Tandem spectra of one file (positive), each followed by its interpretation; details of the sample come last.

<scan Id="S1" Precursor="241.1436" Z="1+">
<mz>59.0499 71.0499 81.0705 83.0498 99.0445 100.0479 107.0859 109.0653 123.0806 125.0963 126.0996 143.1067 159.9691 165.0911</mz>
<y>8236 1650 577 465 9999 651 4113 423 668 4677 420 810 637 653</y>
<ann>"C3H7O+" "C4H7O+" "C6H9+" "C5H7O+" "C5H7O2+" "" "C8H11+" "C7H9O+" "C8H11O+" "C8H13O+" "" "C8H15O2+ (C5H6O2 lost)" "" "C10H13O2+ (C3H8O2 lost)"</ann>
</scan>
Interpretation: Likely formula C13H20O4 ([M+H]+, ion C13H21O4+). RT = 2.7 min.
Ranked candidates for C13H20O4 [M+H]+: 6,6-dimethylundecane-2,5,7,10-tetrone, CC(=O)CCC(=O)C(C)(C)C(=O)CCC(C)=O (in silico) 13% | tridecane-2,5,9,12-tetrone, CC(=O)CCC(=O)CCCC(=O)CCC(C)=O 8% | CC12CCC3(OO1)C(C)(C)CCC(=O)C3(C)O2 3% | other 76%

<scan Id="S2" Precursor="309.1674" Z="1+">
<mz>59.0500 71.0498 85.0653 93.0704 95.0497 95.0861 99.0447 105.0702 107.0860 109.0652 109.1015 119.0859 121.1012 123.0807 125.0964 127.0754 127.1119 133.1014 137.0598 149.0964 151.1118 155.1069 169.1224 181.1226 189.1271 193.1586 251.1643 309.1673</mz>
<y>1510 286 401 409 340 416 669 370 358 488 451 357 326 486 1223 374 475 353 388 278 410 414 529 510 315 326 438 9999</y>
<ann>"C3H7O+" "C4H7O+" "C5H9O+" "C7H9+" "C6H7O+" "C7H11+" "C5H7O2+" "C8H9+" "C8H11+" "C7H9O+" "C8H13+" "C9H11+" "C9H13+" "C8H11O+" "C8H13O+" "C7H11O2+" "C8H15O+" "C10H13+" "C8H9O2+" "C10H13O+" "C10H15O+" "C9H15O2+" "C10H17O2+" "C11H17O2+" "C13H17O+" "C13H21O+" "C15H23O3+ (H3NaO2 lost)" "C15H26NaO5+ precursor"</ann>
</scan>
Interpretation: Best ion formula, uncertain: C15H26NaO5+. This ion alone may not settle the call. RT = 2.9 min

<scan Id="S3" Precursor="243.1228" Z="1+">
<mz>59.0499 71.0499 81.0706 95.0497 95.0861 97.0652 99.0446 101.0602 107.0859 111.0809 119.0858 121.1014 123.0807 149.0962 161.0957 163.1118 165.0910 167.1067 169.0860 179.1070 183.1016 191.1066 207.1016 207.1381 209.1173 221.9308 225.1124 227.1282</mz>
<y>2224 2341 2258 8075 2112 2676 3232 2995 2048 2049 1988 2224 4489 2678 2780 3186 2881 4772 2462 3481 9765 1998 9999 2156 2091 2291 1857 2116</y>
<ann>"C3H7O+" "C4H7O+" "C6H9+" "C6H7O+" "C7H11+" "C6H9O+" "C5H7O2+" "C5H9O2+" "C8H11+" "C7H11O+" "C9H11+" "C9H13+" "C8H11O+" "C10H13O+ (C2H6O4 lost)" "C11H13O+ (CH6O4 lost)" "C11H15O+ (CH4O4 lost)" "C10H13O2+ (C2H6O3 lost)" "C10H15O2+ (C2H4O3 lost)" "C9H13O3+ (C3H6O2 lost)" "C11H15O2+ (CH2O2 + H2O lost)" "C10H15O3+ (C2H4O2 lost)" "" "C12H15O3+ (2 H2O lost)" "" "" "" "C12H17O4+ (H2O lost)" ""</ann>
</scan>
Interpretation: Likely formula C12H18O5 ([M+H]+, ion C12H19O5+). RT = 2.8 min

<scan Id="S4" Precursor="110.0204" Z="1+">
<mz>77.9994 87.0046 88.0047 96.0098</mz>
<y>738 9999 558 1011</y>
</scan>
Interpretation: Likely magnesium adduct ion: MgC2H4N3O+. A better scan would help confirm this. RT = 2.8 min

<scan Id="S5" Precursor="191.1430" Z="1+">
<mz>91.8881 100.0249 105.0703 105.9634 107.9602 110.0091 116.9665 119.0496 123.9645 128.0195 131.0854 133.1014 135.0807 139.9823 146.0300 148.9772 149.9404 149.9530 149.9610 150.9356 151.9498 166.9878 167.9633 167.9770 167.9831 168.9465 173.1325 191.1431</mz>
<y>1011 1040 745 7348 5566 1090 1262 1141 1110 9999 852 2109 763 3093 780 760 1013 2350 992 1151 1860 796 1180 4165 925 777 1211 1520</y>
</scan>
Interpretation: Best ion formula, uncertain: C13H19O+. Some main peaks are unassigned, so the spectrum may be mixed. RT = 2.8 min

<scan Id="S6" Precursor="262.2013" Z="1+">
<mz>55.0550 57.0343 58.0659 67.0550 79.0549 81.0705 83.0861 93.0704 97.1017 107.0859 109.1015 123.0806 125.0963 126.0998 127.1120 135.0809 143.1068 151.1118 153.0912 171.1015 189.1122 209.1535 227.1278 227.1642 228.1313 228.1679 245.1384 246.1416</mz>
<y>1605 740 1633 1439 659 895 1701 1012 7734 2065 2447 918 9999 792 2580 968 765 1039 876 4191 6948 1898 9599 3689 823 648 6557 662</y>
<ann>"C4H7+" "C3H5O+" "" "C5H7+" "C6H7+" "C6H9+" "C6H11+" "C7H9+" "C7H13+" "C8H11+" "C8H13+" "C8H11O+" "C8H13O+" "" "C8H15O+" "C9H11O+" "C8H15O2+" "C10H15O+" "" "" "C9H17O4+ (C4H11N lost)" "C13H21O2+ (2 H2O + NH3 lost)" "" "C13H23O3+ (H2O + NH3 lost)" "" "" "" ""</ann>
</scan>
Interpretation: Best ion formula, uncertain: C13H28NO4+. RT = 2.8 min

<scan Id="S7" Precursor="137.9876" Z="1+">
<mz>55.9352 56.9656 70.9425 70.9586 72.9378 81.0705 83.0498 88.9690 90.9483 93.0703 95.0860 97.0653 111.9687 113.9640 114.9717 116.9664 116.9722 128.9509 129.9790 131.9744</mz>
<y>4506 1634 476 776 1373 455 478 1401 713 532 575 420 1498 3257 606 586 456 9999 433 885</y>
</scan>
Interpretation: Reads as inorganic or metal-containing ion. RT = 2.8 min

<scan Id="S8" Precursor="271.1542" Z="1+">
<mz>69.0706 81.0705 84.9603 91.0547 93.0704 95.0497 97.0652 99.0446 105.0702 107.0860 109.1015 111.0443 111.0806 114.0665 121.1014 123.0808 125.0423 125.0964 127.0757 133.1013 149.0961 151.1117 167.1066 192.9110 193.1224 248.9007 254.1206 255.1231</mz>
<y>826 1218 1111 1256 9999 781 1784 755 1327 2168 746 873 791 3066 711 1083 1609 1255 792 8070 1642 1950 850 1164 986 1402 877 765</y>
<ann>"C5H9+" "C6H9+" "" "C7H7+" "C7H9+" "C6H7O+" "C6H9O+" "C5H7O2+" "C8H9+" "C8H11+" "C8H13+" "C6H7O2+" "C7H11O+" "" "C9H13+" "C8H11O+" "" "C8H13O+" "C7H11O2+" "C10H13+" "C10H13O+" "C10H15O+" "C10H15O2+" "" "C12H17O2+ (C2H6O3 lost)" "" "" "C13H19O5+ (CH4 lost)"</ann>
</scan>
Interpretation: Likely formula C14H22O5 ([M+H]+, ion C14H23O5+). RT = 2.7 min

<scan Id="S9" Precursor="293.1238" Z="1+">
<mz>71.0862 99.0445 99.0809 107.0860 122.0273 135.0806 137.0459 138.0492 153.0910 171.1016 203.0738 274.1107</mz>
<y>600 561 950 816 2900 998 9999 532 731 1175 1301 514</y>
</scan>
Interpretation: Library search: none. Candidate ion formulas, none certain: C13H25O3S2+ (score 0.56, explains 67%). If right, neutral C13H24O3S2, [M+H]+. If C13H25O3S2+: main product ions: 203.0738 C9H15O3S+, 171.1016 C9H15O3+, 153.0910 C9H13O2+, 137.0459 C5H13S2+, 135.0806 C9H11O+, 107.0860 C8H11+, 99.0809 C6H11O+, 99.0445 C5H7O2+, 71.0862 C5H11+. RT = 2.9 min

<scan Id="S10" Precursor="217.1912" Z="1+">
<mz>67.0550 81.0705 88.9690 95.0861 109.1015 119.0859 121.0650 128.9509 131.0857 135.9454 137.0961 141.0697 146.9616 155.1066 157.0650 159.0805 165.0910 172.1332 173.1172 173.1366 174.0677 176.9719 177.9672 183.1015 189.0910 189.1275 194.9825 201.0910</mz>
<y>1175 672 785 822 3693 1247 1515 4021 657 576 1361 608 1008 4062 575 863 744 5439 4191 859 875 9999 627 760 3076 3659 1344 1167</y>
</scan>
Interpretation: Best ion formula, uncertain: C11H25N2O2+. This ion alone may not settle the call. Some main peaks are unassigned, so the spectrum may be mixed. RT = 2.7 min

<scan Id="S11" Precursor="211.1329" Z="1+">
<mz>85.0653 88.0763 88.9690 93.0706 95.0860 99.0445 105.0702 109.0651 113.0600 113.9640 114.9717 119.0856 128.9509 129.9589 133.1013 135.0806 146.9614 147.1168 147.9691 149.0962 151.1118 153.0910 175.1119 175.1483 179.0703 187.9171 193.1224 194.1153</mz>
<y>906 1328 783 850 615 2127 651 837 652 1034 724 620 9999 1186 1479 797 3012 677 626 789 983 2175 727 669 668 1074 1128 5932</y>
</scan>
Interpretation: The ion is C12H19O3+. A better scan would help confirm this. Some main peaks are unassigned, so the spectrum may be mixed. RT = 2.7 min

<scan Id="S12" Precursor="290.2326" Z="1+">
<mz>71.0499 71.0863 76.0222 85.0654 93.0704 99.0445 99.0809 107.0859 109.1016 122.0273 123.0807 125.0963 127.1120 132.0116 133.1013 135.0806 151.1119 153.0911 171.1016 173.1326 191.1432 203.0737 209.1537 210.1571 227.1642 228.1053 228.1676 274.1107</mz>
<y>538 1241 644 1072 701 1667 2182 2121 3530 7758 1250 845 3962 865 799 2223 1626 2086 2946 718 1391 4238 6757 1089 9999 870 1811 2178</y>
<ann>"C4H7O+" "C5H11+" "" "C5H9O+" "C7H9+" "C5H7O2+" "C6H11O+" "C8H11+" "C8H13+" "" "C8H11O+" "C8H13O+" "C8H15O+" "" "C10H13+" "C9H11O+" "C10H15O+" "C9H13O2+" "" "C13H17+" "C13H19O+ (C2H13NO3 lost)" "" "C13H21O2+ (C2H11NO2 lost)" "" "C13H23O3+ (C2H9NO lost)" "" "" ""</ann>
</scan>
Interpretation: Likely formula C15H28O4 ([M+NH4]+, ion C15H32NO4+). RT = 2.9 min

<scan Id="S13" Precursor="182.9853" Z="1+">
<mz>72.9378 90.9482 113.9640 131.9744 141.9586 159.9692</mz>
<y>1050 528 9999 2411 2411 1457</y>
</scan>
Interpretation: Reads as inorganic or metal-containing ion. RT = 2.7 min

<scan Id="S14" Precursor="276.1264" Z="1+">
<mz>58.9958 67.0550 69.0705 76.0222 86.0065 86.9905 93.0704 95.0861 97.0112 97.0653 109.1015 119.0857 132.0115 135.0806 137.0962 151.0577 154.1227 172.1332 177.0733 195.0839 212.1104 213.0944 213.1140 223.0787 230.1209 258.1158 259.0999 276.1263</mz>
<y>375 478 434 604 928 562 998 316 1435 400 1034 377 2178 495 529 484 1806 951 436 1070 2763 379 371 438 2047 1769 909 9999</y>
<ann>"C2H3S+" "C5H7+" "C5H9+" "C2H6NS+" "C3H4NS+" "C3H3OS+" "C7H9+" "C7H11+" "C5H5S+" "C6H9O+" "C8H13+" "C9H11+" "C4H6NO2S+" "C9H11O+" "C9H13O+" "C9H11S+" "C9H16NO+" "C9H18NO2+" "C11H13S+ (CH9NO4 lost)" "C11H15OS+ (CH7NO3 lost)" "C11H18NOS+ (CH2O2 + H2O lost)" "C11H17O2S+ (CH5NO2 lost)" "" "C12H15O2S+ (2 H2O + NH3 lost)" "C11H20NO2S+ (CH2O2 lost)" "C12H20NO3S+ (H2O lost)" "C12H19O4S+ (NH3 lost)" "C12H22NO4S+ precursor"</ann>
</scan>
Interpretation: Tentatively 2-(7-carboxyheptyl)-1,3-thiazolidine-4-carboxylic acid, O=C(O)CCCCCCCC1NC(C(=O)O)CS1 (C12H21NO4S, [M+H]+). Likely class: Carboxylic acids and derivatives. RT = 2.7 min.
Ranked candidates for C12H21NO4S [M+H]+: 2-(7-carboxyheptyl)-1,3-thiazolidine-4-carboxylic acid, O=C(O)CCCCCCCC1NC(C(=O)O)CS1 68% | other 32%

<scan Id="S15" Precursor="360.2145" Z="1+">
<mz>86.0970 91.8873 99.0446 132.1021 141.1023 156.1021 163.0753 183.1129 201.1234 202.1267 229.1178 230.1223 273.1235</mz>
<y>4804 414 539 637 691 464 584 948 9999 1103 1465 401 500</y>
<ann>"C5H12N+" "" "C5H7O2+" "C6H14NO2+" "C7H13N2O+" "C8H14NO2+" "C10H11O2+" "C9H15N2O2+" "C9H17N2O3+" "" "" "" ""</ann>
</scan>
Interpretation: [M+H]+ of C16H29N3O6; a weak lead is Asp-Leu-Ile, CCC(C)C(NC(=O)C(CC(C)C)NC(=O)C(N)CC(=O)O)C(=O)O or something close to it. Likely class: Polypeptides. RT = 2.7 min.
Ranked candidates for C16H29N3O6 [M+H]+: Asp-Ile-Ile, CCC(C)C(NC(=O)C(NC(=O)C(N)CC(=O)O)C(C)CC)C(=O)O 11% | Asp-Leu-Ile, CCC(C)C(NC(=O)C(CC(C)C)NC(=O)C(N)CC(=O)O)C(=O)O 8% | Asp-Leu-Leu, CC(C)CC(NC(=O)C(CC(C)C)NC(=O)C(N)CC(=O)O)C(=O)O 7% | Asp-Ile-Leu, CCC(C)C(NC(=O)C(N)CC(=O)O)C(=O)NC(CC(C)C)C(=O)O 7% | other 67%

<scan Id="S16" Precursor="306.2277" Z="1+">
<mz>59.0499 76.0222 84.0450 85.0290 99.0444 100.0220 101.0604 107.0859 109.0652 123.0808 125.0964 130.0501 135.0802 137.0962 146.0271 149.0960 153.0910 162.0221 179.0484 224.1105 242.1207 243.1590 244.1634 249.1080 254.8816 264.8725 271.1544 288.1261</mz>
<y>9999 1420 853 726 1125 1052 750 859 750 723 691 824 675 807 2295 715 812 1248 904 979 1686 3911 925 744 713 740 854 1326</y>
<ann>"C3H7O+" "" "C4H6NO+" "C4H5O2+" "C5H7O2+" "" "C5H9O2+" "C8H11+" "C7H9O+" "C8H11O+" "C8H13O+" "C5H8NO3+" "C9H11O+" "C9H13O+" "" "C10H13O+" "C9H13O2+" "" "" "" "" "C13H23O4+ (C2H9NO lost)" "" "" "" "" "" ""</ann>
</scan>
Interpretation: Best ion formula, uncertain: C15H32NO5+. A better scan would help confirm this. RT = 2.7 min

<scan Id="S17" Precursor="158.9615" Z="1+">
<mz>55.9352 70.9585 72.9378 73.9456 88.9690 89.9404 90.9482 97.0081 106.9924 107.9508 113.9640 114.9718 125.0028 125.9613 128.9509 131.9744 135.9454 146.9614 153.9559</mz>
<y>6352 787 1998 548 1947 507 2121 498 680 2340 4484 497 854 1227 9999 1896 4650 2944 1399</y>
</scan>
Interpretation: Reads as inorganic or metal-containing ion. RT = 2.9 min

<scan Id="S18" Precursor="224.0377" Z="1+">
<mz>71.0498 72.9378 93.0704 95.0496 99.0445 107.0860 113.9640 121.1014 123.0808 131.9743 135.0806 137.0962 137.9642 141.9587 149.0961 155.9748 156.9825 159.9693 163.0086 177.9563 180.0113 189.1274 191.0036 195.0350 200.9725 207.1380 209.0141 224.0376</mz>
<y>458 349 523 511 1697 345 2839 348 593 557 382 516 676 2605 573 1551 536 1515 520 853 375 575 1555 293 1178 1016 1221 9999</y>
<ann>"C4H7O+" "" "C7H9+" "C6H7O+" "C5H7O2+" "" "C3NO2S+" "" "" "" "" "" "" "" "" "" "C5H3NO3S+•" "" "C8H5NOS+•" "" "C8H6NO2S+ (C2H4O lost)" "" "C9H5NO2S+•" "C9H9NO2S+•" "" "" "C9H7NO3S+•" "C10H10NO3S+ precursor"</ann>
</scan>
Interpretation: Best ion formula, uncertain: C10H10NO3S+. RT = 2.6 min

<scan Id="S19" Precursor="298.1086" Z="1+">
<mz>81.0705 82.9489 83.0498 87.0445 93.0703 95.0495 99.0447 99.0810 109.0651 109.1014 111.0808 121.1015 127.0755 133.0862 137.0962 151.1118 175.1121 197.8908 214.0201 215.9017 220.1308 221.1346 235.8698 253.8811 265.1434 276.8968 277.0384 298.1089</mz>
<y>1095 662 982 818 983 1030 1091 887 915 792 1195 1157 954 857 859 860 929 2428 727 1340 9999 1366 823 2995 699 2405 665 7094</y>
<ann>"C6H9+" "" "C5H7O+" "C4H7O2+" "C7H9+" "C6H7O+" "C5H7O2+" "C6H11O+" "C7H9O+" "C8H13+" "C7H11O+" "C9H13+" "C7H11O2+" "C6H13O3+" "C9H13O+" "C10H15O+" "" "" "" "" "C11H19NNaO2+ (CH2O2S lost)" "" "" "" "" "" "" "C12H21NNaO4S+ precursor"</ann>
</scan>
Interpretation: Tentatively 2-(7-carboxyheptyl)-1,3-thiazolidine-4-carboxylic acid, O=C(O)CCCCCCCC1NC(C(=O)O)CS1 (C12H21NO4S, [M+Na]+). This ion alone may not settle the call. RT = 2.7 min

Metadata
Organism or sample type: Homo sapiens
Mass spectrometer: Q Exactive
Study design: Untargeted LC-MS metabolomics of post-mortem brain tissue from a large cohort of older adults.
Sample metadata: material: brain tissue
Study: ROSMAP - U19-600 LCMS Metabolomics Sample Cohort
Tags: brain
Repository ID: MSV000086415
